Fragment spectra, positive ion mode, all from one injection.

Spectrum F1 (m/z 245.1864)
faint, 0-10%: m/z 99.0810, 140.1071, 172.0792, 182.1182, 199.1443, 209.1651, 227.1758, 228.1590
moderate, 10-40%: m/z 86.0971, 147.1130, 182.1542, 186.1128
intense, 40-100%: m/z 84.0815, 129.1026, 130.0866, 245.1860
Neutral losses: C3H9N to 186.1128. [M+H]+ of C12H24N2O3; best candidate, uncertain: 6-amino-2-(hexanoylamino)hexanoic acid, CCCCCC(=O)NC(CCCCN)C(=O)O. Likely class: Carboxylic acids and derivatives. Confidence 0.62. Retention time: 2.6 min.
Structure candidates for C12H24N2O3 [M+H]+, most likely first: 6-amino-2-(hexanoylamino)hexanoic acid, CCCCCC(=O)NC(CCCCN)C(=O)O, p=0.62; 2-amino-6-(hexanoylamino)hexanoic acid, CCCCCC(=O)NCCCCC(N)C(=O)O, p=0.05; other, p=0.33

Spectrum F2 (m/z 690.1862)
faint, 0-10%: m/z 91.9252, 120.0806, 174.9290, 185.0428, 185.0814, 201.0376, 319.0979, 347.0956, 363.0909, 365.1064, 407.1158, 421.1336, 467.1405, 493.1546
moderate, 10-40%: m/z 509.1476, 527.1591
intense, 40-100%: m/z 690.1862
Small ions: 120.0806 C8H10N+. Formula candidates: C26H37NNaO19+ 0.60. If right, neutral C26H37NO19, [M+Na]+. Retention time: 2.7 min.

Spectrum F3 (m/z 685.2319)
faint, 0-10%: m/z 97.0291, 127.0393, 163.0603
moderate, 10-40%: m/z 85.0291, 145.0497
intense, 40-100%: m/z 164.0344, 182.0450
Small ions: 127.0393 C6H7O3+, 85.0291 C4H5O2+. Formula candidates: C26H41N2O19+ 0.25. Retention time: 2.7 min.

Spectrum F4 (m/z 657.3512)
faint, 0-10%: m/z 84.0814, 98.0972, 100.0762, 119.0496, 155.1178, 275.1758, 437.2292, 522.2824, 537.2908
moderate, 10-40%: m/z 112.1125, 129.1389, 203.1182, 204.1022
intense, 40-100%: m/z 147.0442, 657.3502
Ion formula probably C34H49N4O9+. Confidence 0.74. Retention time: 2.7 min.
Structure candidates for C34H48N4O9 [M+H]+, most likely first: O=C1CC(c2ccc(O)cc2)NCCCNCCCCN(C(=O)C=Cc2ccc(OC3OC(CO)C(O)C(O)C3O)cc2)CCCN1 (in silico), p=0.11; O=C1CC(c2ccc(OC3OC(CO)C(O)C(O)C3O)cc2)NCCCNCCCCN(C(=O)C=Cc2ccc(O)cc2)CCCN1 (in silico), p=0.03; other, p=0.86

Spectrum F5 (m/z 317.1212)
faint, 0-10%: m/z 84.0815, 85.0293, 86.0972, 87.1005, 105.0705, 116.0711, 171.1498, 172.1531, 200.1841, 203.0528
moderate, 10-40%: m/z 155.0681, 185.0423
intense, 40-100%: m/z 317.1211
Neutral losses: C6H10O5 to 155.0681. Small ions: 105.0705 C8H9+, 86.0972 C5H12N+. Retention time: 2.8 min.

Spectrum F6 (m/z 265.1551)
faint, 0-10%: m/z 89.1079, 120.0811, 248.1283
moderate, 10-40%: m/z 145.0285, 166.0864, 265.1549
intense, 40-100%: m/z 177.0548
[M+H]+ of C14H20N2O3, probably Feruloylputrescine, COc1cc(C=CC(=O)NCCCCN)ccc1O. Confidence 0.81. Retention time: 2.9 min.
Structure candidates for C14H20N2O3 [M+H]+, most likely first: Feruloylputrescine, COc1cc(C=CC(=O)NCCCCN)ccc1O, p=0.81; other, p=0.19

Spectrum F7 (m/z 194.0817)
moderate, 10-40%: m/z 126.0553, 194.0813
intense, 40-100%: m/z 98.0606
Ion formula probably C10H12NO3+. Confidence 0.71. Retention time: 3.0 min.

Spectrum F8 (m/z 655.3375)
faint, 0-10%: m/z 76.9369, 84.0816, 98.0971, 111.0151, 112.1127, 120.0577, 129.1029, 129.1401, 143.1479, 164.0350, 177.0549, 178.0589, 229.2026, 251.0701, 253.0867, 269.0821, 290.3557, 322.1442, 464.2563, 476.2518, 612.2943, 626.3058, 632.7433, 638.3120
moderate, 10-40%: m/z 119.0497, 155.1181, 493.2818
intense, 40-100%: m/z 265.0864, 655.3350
Small ions: 129.1029 C6H13N2O+, 112.1127 C7H14N+, 98.0971 C6H12N+, 84.0816 C5H10N+. Often a marker: 84.0816 (lysine or pipecolate immonium); isomers are possible. Formula candidates: C39H47N2O7+ 0.30. Retention time: 3.0 min.

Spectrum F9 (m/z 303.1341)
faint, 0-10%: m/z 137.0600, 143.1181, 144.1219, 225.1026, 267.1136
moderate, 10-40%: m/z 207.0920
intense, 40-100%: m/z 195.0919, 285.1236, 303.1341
Neutral losses: H2O to 285.1236. [M+H]+ of C16H18N2O4; best candidate, uncertain: Aspergillspin B, OCC(O)C(O)CC(O)c1nccc2c1[nH]c1ccccc12. Confidence 0.59. Retention time: 3.0 min.
Structure candidates for C16H18N2O4 [M+H]+, most likely first: Aspergillspin B, OCC(O)C(O)CC(O)c1nccc2c1[nH]c1ccccc12, p=0.59; other, p=0.41

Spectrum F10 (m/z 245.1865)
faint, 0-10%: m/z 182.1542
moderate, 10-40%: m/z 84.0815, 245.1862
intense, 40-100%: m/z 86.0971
Tentatively Leucylleucine, CC(C)CC(N)C(=O)NC(CC(C)C)C(=O)O or a related isomer (C12H24N2O3, [M+H]+). Confidence 0.68. Retention time: 3.0 min.
Structure candidates for C12H24N2O3 [M+H]+, most likely first: Leucylleucine, CC(C)CC(N)C(=O)NC(CC(C)C)C(=O)O, p=0.12; Isoleucylisoleucine, CCC(C)C(N)C(=O)NC(C(=O)O)C(C)CC, p=0.06; H-Leu-Ile-OH, CCC(C)C(NC(=O)C(N)CC(C)C)C(=O)O, p=0.06; H-Ile-Leu-OH, CCC(C)C(N)C(=O)NC(CC(C)C)C(=O)O, p=0.03; other, p=0.73

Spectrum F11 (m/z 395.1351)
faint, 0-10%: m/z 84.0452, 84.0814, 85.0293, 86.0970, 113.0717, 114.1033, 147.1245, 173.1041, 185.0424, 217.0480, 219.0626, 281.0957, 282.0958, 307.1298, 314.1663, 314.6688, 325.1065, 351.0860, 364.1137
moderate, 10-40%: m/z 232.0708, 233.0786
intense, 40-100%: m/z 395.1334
Small ions: 147.1245 C5H15N4O+, 86.0970 C5H12N+, 85.0293 C4H5O2+, 84.0814 C5H10N+. Retention time: 3.2 min.

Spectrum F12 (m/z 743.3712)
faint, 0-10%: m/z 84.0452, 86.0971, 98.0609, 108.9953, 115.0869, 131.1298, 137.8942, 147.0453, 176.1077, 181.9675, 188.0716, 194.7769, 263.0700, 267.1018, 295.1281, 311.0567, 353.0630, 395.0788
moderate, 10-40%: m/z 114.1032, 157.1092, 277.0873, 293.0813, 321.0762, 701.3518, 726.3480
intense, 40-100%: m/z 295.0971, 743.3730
Neutral losses: NH3 to 726.3480. Tentatively Hordatine B glucoside, COc1cc(C=CC(=O)NCCCCNC(=N)N)cc2c1OC(c1ccc(OC3OC(CO)C(O)C(O)C3O)cc1)C2C(=O)NCCCCNC(=N)N or a related isomer (C35H50N8O10, [M+H]+). Confidence 0.70. Retention time: 3.3 min.
Structure candidates for C35H50N8O10 [M+H]+, most likely first: Hordatine B glucoside, COc1cc(C=CC(=O)NCCCCNC(=N)N)cc2c1OC(c1ccc(OC3OC(CO)C(O)C(O)C3O)cc1)C2C(=O)NCCCCNC(=N)N, p=0.70; other, p=0.30

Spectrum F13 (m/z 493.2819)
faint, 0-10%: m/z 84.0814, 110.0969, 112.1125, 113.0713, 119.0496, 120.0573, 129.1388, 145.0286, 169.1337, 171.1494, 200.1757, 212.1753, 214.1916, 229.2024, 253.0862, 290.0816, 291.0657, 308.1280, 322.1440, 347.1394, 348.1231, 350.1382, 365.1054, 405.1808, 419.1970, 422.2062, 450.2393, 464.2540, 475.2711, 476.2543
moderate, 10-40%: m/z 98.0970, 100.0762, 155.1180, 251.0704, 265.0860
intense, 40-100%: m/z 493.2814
Neutral losses: NH3 to 476.2543, H2O to 475.2711. Tentatively O=C1C2c3cc(ccc3OC2c2ccc(O)cc2)C2CC(O)=NCCCN1CCCCNCCCN2 or a related isomer (C28H36N4O4, [M+H]+). Confidence 0.50. Retention time: 3.3 min.
Structure candidates for C28H36N4O4 [M+H]+, most likely first: O=C1C2c3cc(ccc3OC2c2ccc(O)cc2)C2CC(O)=NCCCN1CCCCNCCCN2, p=0.28; O=C1CC2NCCCNCCCCN(CCCN1)C(=O)C=Cc1ccc(O)c(c1)Oc1ccc2cc1, p=0.17; O=C1CC2NCCCCNCCCN(CCCN1)C(=O)C1c3cc2ccc3OC1c1ccc(O)cc1, p=0.05; O=C1CC2NCCCNCCCCN(CCCN1)C(=O)C1c3c(cccc32)OC1c1ccc(O)cc1, p=0.04; other, p=0.46

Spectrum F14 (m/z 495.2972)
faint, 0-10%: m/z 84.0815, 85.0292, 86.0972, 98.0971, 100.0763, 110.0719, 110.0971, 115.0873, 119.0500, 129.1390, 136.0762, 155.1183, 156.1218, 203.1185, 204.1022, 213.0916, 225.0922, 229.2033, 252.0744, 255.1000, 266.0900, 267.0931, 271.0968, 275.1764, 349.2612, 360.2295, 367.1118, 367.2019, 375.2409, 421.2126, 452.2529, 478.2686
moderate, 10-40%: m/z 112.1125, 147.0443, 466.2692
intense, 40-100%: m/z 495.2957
Tentatively O=C1CC(c2ccc(O)cc2)NCCCNCCCCN(C(=O)C=Cc2ccc(O)cc2)CCCN1 or a related isomer (C28H38N4O4, [M+H]+). Confidence 0.52. Retention time: 3.4 min.
Structure candidates for C28H38N4O4 [M+H]+, most likely first: O=C1CC(c2ccc(O)cc2)NCCCNCCCCN(C(=O)C=Cc2ccc(O)cc2)CCCN1, p=0.40; other, p=0.60

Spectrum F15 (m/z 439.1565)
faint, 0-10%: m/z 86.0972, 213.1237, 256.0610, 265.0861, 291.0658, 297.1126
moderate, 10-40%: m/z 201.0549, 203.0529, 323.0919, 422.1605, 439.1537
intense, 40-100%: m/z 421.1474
Neutral losses: H2O to 421.1474. Likely formula C19H28O10 ([M+Na]+, ion C19H28NaO10+). Another ion of the same compound would help confirm this. Confidence 0.85. Retention time: 3.4 min.

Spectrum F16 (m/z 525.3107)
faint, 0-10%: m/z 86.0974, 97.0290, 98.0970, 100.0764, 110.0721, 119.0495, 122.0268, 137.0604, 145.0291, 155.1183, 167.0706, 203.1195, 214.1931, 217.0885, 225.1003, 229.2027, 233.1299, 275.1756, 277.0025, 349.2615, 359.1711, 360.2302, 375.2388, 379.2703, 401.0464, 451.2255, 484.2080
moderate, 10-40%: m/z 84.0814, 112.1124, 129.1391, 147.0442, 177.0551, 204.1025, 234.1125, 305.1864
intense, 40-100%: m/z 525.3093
Tentatively COc1cc(C=CC(=O)N(CCCNCCCCNCCCN)C(=O)C=Cc2ccc(O)cc2)ccc1O or a related isomer (C29H40N4O5, [M+H]+). Confidence 0.51. Retention time: 3.4 min.
Structure candidates for C29H40N4O5 [M+H]+, most likely first: COc1cc(C=CC(=O)N(CCCNCCCCNCCCN)C(=O)C=Cc2ccc(O)cc2)ccc1O, p=0.35; other, p=0.65

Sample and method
Organism: Mus musculus
Acquired on: Q Exactive
Study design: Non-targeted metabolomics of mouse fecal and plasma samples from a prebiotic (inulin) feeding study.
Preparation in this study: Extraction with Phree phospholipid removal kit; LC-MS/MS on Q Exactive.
This injection: treatment: inulin prebiotic; extract: Phree phospholipid removal kit
Dataset: Plasma and Fecal Samples
